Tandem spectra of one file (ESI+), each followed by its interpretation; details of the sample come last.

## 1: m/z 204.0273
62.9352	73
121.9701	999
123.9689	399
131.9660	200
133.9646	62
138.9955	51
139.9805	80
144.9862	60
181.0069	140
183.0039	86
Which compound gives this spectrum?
Reads as inorganic or metal-containing ion. Elutes at 11.2 min.

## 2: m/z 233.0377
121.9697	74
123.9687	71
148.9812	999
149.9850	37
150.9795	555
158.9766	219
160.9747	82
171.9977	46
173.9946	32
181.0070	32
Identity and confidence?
Reads as inorganic or metal-containing ion. Elutes at 12.1 min.

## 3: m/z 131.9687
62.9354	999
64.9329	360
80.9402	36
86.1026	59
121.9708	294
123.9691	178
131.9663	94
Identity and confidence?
Reads as inorganic or metal-containing ion. Elutes at 9.9 min.

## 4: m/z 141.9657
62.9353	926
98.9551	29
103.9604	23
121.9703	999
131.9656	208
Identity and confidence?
Reads as inorganic or metal-containing ion. Elutes at 8.4 min.

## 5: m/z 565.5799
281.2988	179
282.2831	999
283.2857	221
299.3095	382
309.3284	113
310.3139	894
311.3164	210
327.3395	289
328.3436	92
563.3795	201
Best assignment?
Candidate ion formulas, none certain: C35H73N4O+ (score 0.21, explains 78%). Elutes at 10.0 min.

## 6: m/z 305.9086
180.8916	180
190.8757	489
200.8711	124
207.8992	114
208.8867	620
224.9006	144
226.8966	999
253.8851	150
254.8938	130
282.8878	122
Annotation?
Probably not a sample metabolite as such: iron adduct ion, Fe2C8H8N3OS+. Elutes at 12.4 min.

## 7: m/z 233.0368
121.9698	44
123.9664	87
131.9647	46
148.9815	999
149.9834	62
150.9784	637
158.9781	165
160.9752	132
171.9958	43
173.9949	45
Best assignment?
Reads as inorganic or metal-containing ion. Elutes at 11.1 min.

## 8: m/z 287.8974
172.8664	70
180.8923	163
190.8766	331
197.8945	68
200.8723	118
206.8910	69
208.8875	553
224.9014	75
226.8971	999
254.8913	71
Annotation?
Reads as inorganic or metal-containing ion. Elutes at 12.4 min.

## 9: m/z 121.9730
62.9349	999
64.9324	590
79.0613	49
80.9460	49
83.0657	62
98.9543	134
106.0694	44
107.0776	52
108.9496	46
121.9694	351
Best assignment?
Reads as inorganic or metal-containing ion. Elutes at 11.8 min.

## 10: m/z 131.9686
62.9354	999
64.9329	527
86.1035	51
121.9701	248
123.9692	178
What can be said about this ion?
Reads as inorganic or metal-containing ion. Elutes at 8.8 min.

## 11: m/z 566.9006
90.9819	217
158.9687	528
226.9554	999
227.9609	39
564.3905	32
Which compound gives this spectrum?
Reads as inorganic or metal-containing ion. Elutes at 12.2 min.

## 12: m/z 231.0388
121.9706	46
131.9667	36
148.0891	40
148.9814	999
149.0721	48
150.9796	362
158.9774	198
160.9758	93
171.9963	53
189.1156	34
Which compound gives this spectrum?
Reads as inorganic or metal-containing ion. Elutes at 11.6 min.

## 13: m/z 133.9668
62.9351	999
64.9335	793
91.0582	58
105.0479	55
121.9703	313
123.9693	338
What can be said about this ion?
Reads as inorganic or metal-containing ion. Elutes at 9.7 min.

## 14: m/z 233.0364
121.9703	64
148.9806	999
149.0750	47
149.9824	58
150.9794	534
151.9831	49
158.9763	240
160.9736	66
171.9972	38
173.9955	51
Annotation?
Reads as inorganic or metal-containing ion. Elutes at 11.7 min.

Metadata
Instrument: impact
Method: LC-MS C18 positive ESI, maXis Impact
Run type: blank
